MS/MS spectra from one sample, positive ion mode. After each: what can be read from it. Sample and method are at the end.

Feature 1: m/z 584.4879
584.4965 (Intensität 244),
566.5201 (Intensität 164),
566.4788 (Intensität 1000) C34H64NO5+ loss of H2O,
566.4475 (Intensität 212),
549.4584 (Intensität 237),
549.4181 (Intensität 114),
396.3224 (Intensität 105),
299.2677 (Intensität 168),
293.2139 (Intensität 207),
281.0529 (Intensität 102)
ID: Ion formula probably C34H66NO6+. Retention time: 596 s.

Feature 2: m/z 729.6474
712.4792 (Intensität 221),
711.6354 (Intensität 307) C46H83N2O3+ loss of H2O,
693.6266 (Intensität 1000) C46H81N2O2+ loss of 2 H2O,
693.5823 (Intensität 97),
448.3430 (Intensität 97) C27H46NO4+,
429.3852 (Intensität 275) C28H49N2O+,
412.3576 (Intensität 205) C28H46NO+,
401.3610 (Intensität 276) C24H49O4+,
384.3293 (Intensität 296) C26H42NO+,
177.1228 (Intensität 92) C7H17N2O3+
ID: Ion formula probably C46H85N2O4+. Retention time: 597 s.

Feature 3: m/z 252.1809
210.0814 (Intensität 46),
207.1559 (Intensität 249),
151.1006 (Intensität 58),
133.0884 (Intensität 73),
101.0961 (Intensität 166) C6H13O+,
89.0604 (Intensität 363) C4H9O2+,
73.0296 (Intensität 1000) C3H5O2+,
57.0718 (Intensität 95),
55.0578 (Intensität 105),
45.0359 (Intensität 242)
ID: [M+NH4]+ of C11H22O5; best candidate, uncertain: 2-[2-(2-butoxyethoxy)ethoxy]ethyl formate, CCCCOCCOCCOCCOC=O. Class: Carboxylic acids and derivatives. Retention time: 597 s.
Candidates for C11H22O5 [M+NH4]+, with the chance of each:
2-[2-(2-butoxyethoxy)ethoxy]ethyl formate, CCCCOCCOCCOCCOC=O 0.52
other 0.48

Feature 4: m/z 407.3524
389.3563 (Intensität 586),
389.3301 (Intensität 73),
161.1371 (Intensität 141),
151.0760 (Intensität 1000) C9H11O2+,
147.0820 (Intensität 180) C10H11O+,
125.0575 (Intensität 415),
109.1040 (Intensität 194),
99.0443 (Intensität 277) C5H7O2+,
95.0848 (Intensität 72) C7H11+,
83.0864 (Intensität 118) C6H11+
ID: Ion formula probably C26H47O3+. This ion alone may not settle the call. Retention time: 598 s.

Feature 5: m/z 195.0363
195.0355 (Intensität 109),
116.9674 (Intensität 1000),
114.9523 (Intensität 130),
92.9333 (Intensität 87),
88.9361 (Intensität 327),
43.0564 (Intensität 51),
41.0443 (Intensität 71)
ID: Reads as inorganic or metal-containing ion. Retention time: 598 s.

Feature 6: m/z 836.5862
836.5797 (Intensität 839) C47H82NO11+ precursor,
819.5623 (Intensität 1000) C47H79O11+ loss of NH3,
801.5797 (Intensität 227),
801.5451 (Intensität 805) C47H77O10+ loss of H2O + NH3,
783.5211 (Intensität 108),
765.5228 (Intensität 111),
665.5939 (Intensität 141),
631.4120 (Intensität 176) C33H59O11+,
427.2834 (Intensität 107) C27H39O4+,
384.3273 (Intensität 128) C26H42NO+
ID: Ion formula probably C47H82NO11+. This scan alone may not settle the call. Retention time: 598 s.

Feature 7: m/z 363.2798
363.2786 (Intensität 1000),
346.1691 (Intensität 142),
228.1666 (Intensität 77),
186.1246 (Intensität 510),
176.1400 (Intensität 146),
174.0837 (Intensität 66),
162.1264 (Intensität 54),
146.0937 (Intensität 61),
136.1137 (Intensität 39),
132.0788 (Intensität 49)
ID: Ion formula C25H35N2+; adduct and structure open. This scan alone may not settle the call. Retention time: 600 s.

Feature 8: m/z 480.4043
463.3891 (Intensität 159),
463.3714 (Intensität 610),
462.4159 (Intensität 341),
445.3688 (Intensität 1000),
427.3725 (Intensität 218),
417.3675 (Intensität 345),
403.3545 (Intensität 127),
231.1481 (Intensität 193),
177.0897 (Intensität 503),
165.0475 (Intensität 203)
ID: Ion formula probably C29H54NO4+. Retention time: 600 s.

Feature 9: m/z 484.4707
467.3592 (Intensität 182),
466.4589 (Intensität 1000) C30H60NO2+ loss of H2O,
228.2018 (Intensität 170),
133.0868 (Intensität 388),
109.1011 (Intensität 293) C8H13+,
101.0578 (Intensität 225),
95.0825 (Intensität 151),
89.0642 (Intensität 132),
81.0701 (Intensität 152) C6H9+,
71.0863 (Intensität 142) C5H11+
ID: Ion formula probably C30H62NO3+. Retention time: 600 s.

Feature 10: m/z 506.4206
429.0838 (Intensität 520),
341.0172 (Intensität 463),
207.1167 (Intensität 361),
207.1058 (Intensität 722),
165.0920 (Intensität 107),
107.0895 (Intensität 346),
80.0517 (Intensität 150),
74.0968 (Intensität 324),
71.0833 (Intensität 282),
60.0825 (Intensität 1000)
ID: Small ions: 74.0968 C4H12N+, 60.0825 C3H10N+. Retention time: 600 s.

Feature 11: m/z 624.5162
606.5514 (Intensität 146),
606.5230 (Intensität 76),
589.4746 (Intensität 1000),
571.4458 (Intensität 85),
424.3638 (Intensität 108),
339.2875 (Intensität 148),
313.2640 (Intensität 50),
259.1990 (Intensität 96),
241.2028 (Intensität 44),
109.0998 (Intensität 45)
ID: Ion formula probably C37H70NO6+. Retention time: 600 s.

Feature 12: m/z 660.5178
625.5625 (Intensität 85),
625.4796 (Intensität 1000) C40H65O5+ loss of H2O + NH3,
607.4766 (Intensität 263) C40H63O4+ loss of 2 H2O + NH3,
607.4581 (Intensität 105),
589.4688 (Intensität 124),
565.4550 (Intensität 81),
381.3563 (Intensität 83),
319.1866 (Intensität 176),
301.1797 (Intensität 346) C19H25O3+,
181.1215 (Intensität 451) C11H17O2+
ID: Ion formula probably C40H70NO6+. This scan alone may not settle the call. Retention time: 601 s.

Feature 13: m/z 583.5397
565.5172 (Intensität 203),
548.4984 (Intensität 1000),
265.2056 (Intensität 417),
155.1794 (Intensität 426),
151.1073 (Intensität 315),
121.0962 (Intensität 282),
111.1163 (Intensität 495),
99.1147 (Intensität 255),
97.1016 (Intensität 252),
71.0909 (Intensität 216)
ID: Formula candidates: C35H71N2O4+, score 0.75; C40H71O2+, score 0.17. Under C35H71N2O4+: main product ions: 548.4984 C35H66NO3+, 155.1794 C11H23+, 151.1073 C5H15N2O3+, 121.0962 C4H13N2O2+, 111.1163 C8H15+, 97.1016 C7H13+. Retention time: 602 s.

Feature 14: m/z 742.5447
742.5391 (Intensität 275) C41H76NO10+ precursor,
724.5626 (Intensität 254),
724.5353 (Intensität 523) C41H74NO9+ loss of H2O,
707.6236 (Intensität 168),
707.5269 (Intensität 251),
647.6196 (Intensität 606),
645.6215 (Intensität 256),
562.4851 (Intensität 1000) C35H64NO4+,
381.3751 (Intensität 271) C25H49O2+,
290.2460 (Intensität 182) C19H32NO+
ID: Tentatively the lipid HexCer 35:3;O4 (C41H75NO10, [M+H]+). Retention time: 602 s.

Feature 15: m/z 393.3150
393.3134 (Intensität 1000) C28H41O+ precursor,
269.1861 (Intensität 45),
268.1819 (Intensität 574),
267.1769 (Intensität 59) C19H23O+,
253.1570 (Intensität 130) C18H21O+,
224.1525 (Intensität 38),
211.1471 (Intensität 34) C16H19+,
209.1322 (Intensität 43) C16H17+,
199.1123 (Intensität 33) C14H15O+,
69.0711 (Intensität 77) C5H9+
ID: [M+H]+ of C28H40O; best candidate, uncertain: Ergosta-4,6,8(14),22-tetraen-3-one, CC(C)C(C)C=CC(C)C1CCC2=C3C=CC4=CC(=O)CCC4(C)C3CCC21C. Retention time: 602 s.
Candidates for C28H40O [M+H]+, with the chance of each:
Ergosta-4,6,8(14),22-tetraen-3-one, CC(C)C(C)C=CC(C)C1CCC2=C3C=CC4=CC(=O)CCC4(C)C3CCC21C 0.66
other 0.34

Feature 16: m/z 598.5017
580.4872 (Intensität 235) C35H66NO5+ loss of H2O,
563.4642 (Intensität 1000) C35H63O5+ loss of H2O + NH3,
562.4764 (Intensität 83),
545.4506 (Intensität 342) C35H61O4+ loss of 2 H2O + NH3,
410.3413 (Intensität 106),
313.2735 (Intensität 265) C19H37O3+,
311.2566 (Intensität 141) C19H35O3+,
251.1940 (Intensität 144),
109.1044 (Intensität 80),
95.0871 (Intensität 122) C7H11+
ID: Ion formula probably C35H68NO6+. Retention time: 602 s.

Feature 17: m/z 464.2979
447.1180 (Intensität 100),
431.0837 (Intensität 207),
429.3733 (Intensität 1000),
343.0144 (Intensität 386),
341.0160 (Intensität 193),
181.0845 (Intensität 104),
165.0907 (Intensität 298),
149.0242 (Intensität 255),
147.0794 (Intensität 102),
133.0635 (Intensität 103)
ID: Ion formula probably C26H42NO6+. This scan alone may not settle the call. Much of the strong signal is not assigned to this ion. Retention time: 603 s.

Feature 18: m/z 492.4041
457.2002 (Intensität 302),
451.3423 (Intensität 273),
325.1333 (Intensität 266),
189.0917 (Intensität 300),
163.0742 (Intensität 1000),
145.0634 (Intensität 569),
133.0644 (Intensität 751) C9H9O+,
121.0649 (Intensität 267) C8H9O+,
107.0487 (Intensität 449) C7H7O+,
105.0704 (Intensität 504) C8H9+
ID: Ion formula probably C28H55NNaO4+. This ion alone may not settle the call. Retention time: 603 s.

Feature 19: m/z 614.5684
596.5614 (Intensität 504) C37H74NO4+ loss of H2O,
596.5225 (Intensität 89),
596.4245 (Intensität 164),
579.4874 (Intensität 141),
579.4138 (Intensität 61),
578.5500 (Intensität 1000) C37H72NO3+ loss of 2 H2O,
578.5109 (Intensität 81),
409.3589 (Intensität 68),
409.3382 (Intensität 62),
280.2166 (Intensität 75)
ID: Ion formula probably C37H76NO5+. Retention time: 603 s.

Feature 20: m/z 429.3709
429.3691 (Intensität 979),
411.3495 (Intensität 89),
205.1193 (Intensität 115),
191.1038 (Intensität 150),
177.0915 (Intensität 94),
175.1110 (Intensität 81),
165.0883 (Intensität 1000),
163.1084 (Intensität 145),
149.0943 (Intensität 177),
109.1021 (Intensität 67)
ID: Ion formula C29H49O2+; adduct and structure open. This scan alone may not settle the call. Much of the strong signal is not assigned to this ion. Retention time: 603 s.

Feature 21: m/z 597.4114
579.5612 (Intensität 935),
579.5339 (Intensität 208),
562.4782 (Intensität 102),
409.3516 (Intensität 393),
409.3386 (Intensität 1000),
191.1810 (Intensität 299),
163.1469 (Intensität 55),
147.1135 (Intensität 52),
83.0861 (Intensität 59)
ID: Ion formula probably C35H58NaO6+. This ion alone may not settle the call. Retention time: 604 s.

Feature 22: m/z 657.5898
657.5910 (Intensität 220) C42H77N2O3+ precursor,
639.5790 (Intensität 1000) C42H75N2O2+ loss of H2O,
401.3528 (Intensität 299) C26H45N2O+,
384.3256 (Intensität 438) C26H42NO+,
375.3362 (Intensität 289) C24H43N2O+,
358.3098 (Intensität 653) C24H40NO+,
355.3001 (Intensität 71) C25H39O+,
105.0709 (Intensität 100) C8H9+
ID: C42H77N2O3+; most likely C42H76N2O3 as [M+H]+. No structure assigned. Retention time: 604 s.

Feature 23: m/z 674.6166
657.5901 (Intensität 333) C42H77N2O3+ loss of NH3,
639.5790 (Intensität 1000) C42H75N2O2+ loss of H2O + NH3,
401.3517 (Intensität 232) C26H45N2O+,
384.3264 (Intensität 412),
375.3360 (Intensität 180) C24H43N2O+,
358.3095 (Intensität 445),
355.2997 (Intensität 42) C25H39O+,
105.0705 (Intensität 48) C8H9+
ID: Ion formula probably C42H80N3O3+. This ion alone may not settle the call. Retention time: 604 s.

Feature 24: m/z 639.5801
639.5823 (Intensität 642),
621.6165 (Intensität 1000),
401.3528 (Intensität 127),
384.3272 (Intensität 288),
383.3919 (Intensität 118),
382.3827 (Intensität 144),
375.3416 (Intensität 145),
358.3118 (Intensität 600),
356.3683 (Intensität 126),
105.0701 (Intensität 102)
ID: Small ions: 105.0701 C8H9+. Retention time: 605 s.

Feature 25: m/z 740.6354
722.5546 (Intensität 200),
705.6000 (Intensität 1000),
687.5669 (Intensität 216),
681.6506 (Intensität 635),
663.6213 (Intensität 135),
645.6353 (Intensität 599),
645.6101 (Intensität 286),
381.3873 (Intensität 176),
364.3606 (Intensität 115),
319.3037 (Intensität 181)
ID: Mass differences fit H2O + NH3 to 705.6000. Retention time: 605 s.

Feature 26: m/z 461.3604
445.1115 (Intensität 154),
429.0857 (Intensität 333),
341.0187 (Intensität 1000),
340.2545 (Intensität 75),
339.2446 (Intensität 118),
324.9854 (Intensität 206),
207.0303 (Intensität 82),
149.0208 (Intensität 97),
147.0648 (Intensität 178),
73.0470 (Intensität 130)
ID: Reads as siloxane background ion. Retention time: 605 s.

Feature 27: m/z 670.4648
653.4341 (Intensität 1000) C40H61O7+ loss of NH3,
652.6091 (Intensität 101),
652.5770 (Intensität 182),
635.5284 (Intensität 80),
634.5943 (Intensität 80),
558.4757 (Intensität 75),
547.3582 (Intensität 148) C32H51O7+,
533.3809 (Intensität 146) C32H53O6+,
413.3265 (Intensität 118) C24H45O5+,
105.0704 (Intensität 817) C8H9+
ID: Ion formula probably C40H64NO7+. This scan alone may not settle the call. Retention time: 605 s.
Candidates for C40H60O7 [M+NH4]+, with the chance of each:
CCCCCCCCCCCCCCCCCC(=O)OCC(O)C1OC(c2ccc(C)cc2)OC2COC(c3ccc(C)cc3)OC21 0.24
other 0.76

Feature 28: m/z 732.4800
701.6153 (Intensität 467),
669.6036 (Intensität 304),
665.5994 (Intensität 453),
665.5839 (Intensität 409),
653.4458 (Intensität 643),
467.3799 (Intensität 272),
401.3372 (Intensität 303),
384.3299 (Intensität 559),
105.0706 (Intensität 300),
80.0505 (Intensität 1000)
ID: Small ions: 80.0505 C5H6N+. Retention time: 606 s.

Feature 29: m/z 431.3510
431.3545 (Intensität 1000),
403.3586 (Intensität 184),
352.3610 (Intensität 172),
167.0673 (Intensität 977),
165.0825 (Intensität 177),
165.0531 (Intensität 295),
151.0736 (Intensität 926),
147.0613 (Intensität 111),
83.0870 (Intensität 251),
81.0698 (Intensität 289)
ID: Mass differences fit CO to 403.3586. Small ions: 83.0870 C6H11+. Retention time: 606 s.

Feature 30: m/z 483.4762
447.4561 (Intensität 1000) C31H59O+ loss of 2 H2O,
429.4423 (Intensität 281) C31H57+ loss of 3 H2O,
261.2517 (Intensität 156),
237.2200 (Intensität 267) C16H29O+,
237.2130 (Intensität 208),
219.2071 (Intensität 301),
135.1176 (Intensität 281) C10H15+,
111.1179 (Intensität 183) C8H15+,
97.1014 (Intensität 172) C7H13+,
81.0716 (Intensität 174)
ID: C31H63O3+; most likely C31H62O3 as [M+H]+. No structure assigned. Retention time: 606 s.

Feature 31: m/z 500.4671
500.4685 (Intensität 191) C30H62NO4+ precursor,
482.4541 (Intensität 1000) C30H60NO3+ loss of H2O,
465.4723 (Intensität 88),
464.4482 (Intensität 105) C30H58NO2+ loss of 2 H2O,
447.4534 (Intensität 251),
429.4370 (Intensität 79),
256.2632 (Intensität 190) C16H34NO+,
244.2269 (Intensität 91) C14H30NO2+,
238.2526 (Intensität 141) C16H32N+,
237.2226 (Intensität 146) C16H29O+
ID: Tentatively the lipid Cer 30:0;O3 (C30H61NO4, [M+H]+). Retention time: 606 s.

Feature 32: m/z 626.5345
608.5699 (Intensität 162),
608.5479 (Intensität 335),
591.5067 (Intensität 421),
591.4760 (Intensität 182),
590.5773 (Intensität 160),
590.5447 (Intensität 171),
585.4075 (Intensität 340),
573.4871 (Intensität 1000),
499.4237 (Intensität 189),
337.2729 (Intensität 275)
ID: Ion formula probably C37H72NO6+. Retention time: 606 s.

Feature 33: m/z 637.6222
637.6238 (Intensität 398) C40H81N2O3+ precursor,
619.6123 (Intensität 1000) C40H79N2O2+ loss of H2O,
381.3841 (Intensität 252) C24H49N2O+,
364.3586 (Intensität 80) C24H46NO+,
355.3683 (Intensität 241) C22H47N2O+,
338.3424 (Intensität 50) C22H44NO+,
100.1129 (Intensität 78) C6H14N+
ID: C40H81N2O3+; most likely C40H80N2O3 as [M+H]+. No structure assigned. Retention time: 606 s.
Candidates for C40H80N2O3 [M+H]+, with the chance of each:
CCCCCCCCCCCCCCCC(=O)NCCCCCCNC(=O)CCCCCCCCCCC(O)CCCCCC (in silico) 0.06
CCCCCCCCCCCCCCCC(=O)NCCCCCCNC(=O)CC(O)CCCCCCCCCCCCCCC (in silico) 0.04
other 0.90

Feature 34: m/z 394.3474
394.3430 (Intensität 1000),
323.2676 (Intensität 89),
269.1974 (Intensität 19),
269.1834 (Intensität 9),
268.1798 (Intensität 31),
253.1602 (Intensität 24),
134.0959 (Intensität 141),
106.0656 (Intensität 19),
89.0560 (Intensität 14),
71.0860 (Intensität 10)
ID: Likely DODPA, CC(C)(C)CC(C)(C)c1ccc(Nc2ccc(C(C)(C)CC(C)(C)C)cc2)cc1 (C28H43N, [M+H]+). Retention time: 607 s.

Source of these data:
Source given for the study: unidentified soil organisms
MS platform: TripleTOF 5600
Study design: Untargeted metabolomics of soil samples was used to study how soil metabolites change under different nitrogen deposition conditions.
Method: positive mode, TripleTOF 5600
Material: soil
Study: Nitrogen deposition soil samples
